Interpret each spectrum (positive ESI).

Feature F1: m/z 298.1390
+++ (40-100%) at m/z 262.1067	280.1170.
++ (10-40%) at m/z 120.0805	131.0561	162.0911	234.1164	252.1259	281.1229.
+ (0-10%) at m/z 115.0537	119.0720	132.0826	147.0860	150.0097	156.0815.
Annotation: Small ions: 156.0815 C11H10N+, 120.0805 C8H10N+, 115.0537 C9H7+. Often a marker: 120.0805 (phenylalanine immonium); isomers are possible. Retention 0.8 min.

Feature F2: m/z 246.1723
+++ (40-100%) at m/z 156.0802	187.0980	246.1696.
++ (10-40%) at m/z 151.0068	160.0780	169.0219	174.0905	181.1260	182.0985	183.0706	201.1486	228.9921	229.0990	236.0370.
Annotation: Mass differences fit C3H9N to 187.0980. Retention 1.8 min.

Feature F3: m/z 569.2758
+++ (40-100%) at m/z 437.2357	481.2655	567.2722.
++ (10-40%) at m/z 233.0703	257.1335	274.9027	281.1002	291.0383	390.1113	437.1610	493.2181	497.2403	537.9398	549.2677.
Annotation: Mass differences fit HF to 549.2677, C5H8O4 to 437.2357. Retention 2.5 min.

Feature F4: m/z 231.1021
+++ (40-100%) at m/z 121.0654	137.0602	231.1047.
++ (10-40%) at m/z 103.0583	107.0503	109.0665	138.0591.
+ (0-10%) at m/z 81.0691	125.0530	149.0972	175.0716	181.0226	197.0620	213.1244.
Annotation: Small ions: 121.0654 C8H9O+, 81.0691 C6H9+. Retention 3.3 min.

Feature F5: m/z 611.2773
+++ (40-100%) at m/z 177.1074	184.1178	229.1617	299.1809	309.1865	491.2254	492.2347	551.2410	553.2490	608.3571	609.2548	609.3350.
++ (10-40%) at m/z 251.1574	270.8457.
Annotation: Unknown. Retention 4.7 min.

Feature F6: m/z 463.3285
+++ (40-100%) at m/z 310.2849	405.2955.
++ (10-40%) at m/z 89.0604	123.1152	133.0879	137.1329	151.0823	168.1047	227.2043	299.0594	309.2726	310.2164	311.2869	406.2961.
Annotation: Small ions: 137.1329 C10H17+, 89.0604 C4H9O2+. Often a marker: 89.0604 (polyethylene glycol unit); isomers are possible. Retention 7.6 min.

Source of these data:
Organism: Homo sapiens
Instrument: maXis impact HD
Sample: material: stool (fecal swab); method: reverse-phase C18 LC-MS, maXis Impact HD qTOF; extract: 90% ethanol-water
Title: American Gut Phase 1 - Metabolomics
